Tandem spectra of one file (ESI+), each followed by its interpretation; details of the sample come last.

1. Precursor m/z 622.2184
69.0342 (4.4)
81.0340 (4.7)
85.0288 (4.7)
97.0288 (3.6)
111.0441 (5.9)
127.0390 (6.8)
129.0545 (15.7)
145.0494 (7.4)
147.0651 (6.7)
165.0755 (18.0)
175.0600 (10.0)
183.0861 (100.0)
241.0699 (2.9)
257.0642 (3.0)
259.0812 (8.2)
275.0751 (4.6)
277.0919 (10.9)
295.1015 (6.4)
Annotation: Ranked ion formulas (unconfirmed): C22H40NO19+ (97% of fragment height). Under C22H40NO19+: main product ions: 295.1015 C11H19O9+, 277.0919 C11H17O8+, 275.0751 C11H15O8+, 259.0812 C11H15O7+, 183.0861 C6H15O6+, 175.0600 C7H11O5+, 165.0755 C6H13O5+, 147.0651 C6H11O4+, 145.0494 C6H9O4+, 129.0545 C6H9O3+, 127.0390 C6H7O3+, 111.0441 C6H7O2+, 85.0288 C4H5O2+, 81.0340 C5H5O+, 69.0342 C4H5O+. RT = 2.0 min

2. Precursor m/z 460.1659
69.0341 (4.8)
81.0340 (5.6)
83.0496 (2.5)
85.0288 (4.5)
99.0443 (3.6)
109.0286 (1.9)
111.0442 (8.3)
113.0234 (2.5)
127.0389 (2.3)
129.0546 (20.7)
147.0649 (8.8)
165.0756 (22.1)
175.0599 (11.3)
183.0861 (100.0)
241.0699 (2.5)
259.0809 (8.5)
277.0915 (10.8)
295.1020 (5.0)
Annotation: Ion C16H30NO14+, likely [M+NH4]+ of C16H26O14; structure open. A better scan would help confirm this. RT = 2.0 min.
Fragment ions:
  69.0341: C4H5O+
  81.0340: C5H5O+
  85.0288: C4H5O2+
  111.0442: C6H7O2+
  129.0546: C6H9O3+
  147.0649: C6H11O4+
  165.0756: C6H13O5+
  175.0599: C7H11O5+
  183.0861: C6H15O6+
  277.0915: C11H17O8+
  295.1020: C11H19O9+

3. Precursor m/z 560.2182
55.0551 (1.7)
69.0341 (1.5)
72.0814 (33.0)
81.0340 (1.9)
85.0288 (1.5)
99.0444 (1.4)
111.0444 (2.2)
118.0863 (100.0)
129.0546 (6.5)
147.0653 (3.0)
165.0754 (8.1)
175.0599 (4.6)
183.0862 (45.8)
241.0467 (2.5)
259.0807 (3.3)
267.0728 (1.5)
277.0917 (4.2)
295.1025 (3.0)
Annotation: Ranked ion formulas (unconfirmed): C21H38NO16+ (95% of fragment height). Under C21H38NO16+: main product ions: 277.0917 C11H17O8+, 183.0862 C6H15O6+, 175.0599 C7H11O5+, 165.0754 C6H13O5+, 129.0546 C6H9O3+, 118.0863 C5H12NO2+, 72.0814 C4H10N+. RT = 2.0 min

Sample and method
Sample origin: Euonymus atropurpureus
MS platform: Orbitrap Fusion
Material: leaf
Setting: botanical garden, adult live plants
Data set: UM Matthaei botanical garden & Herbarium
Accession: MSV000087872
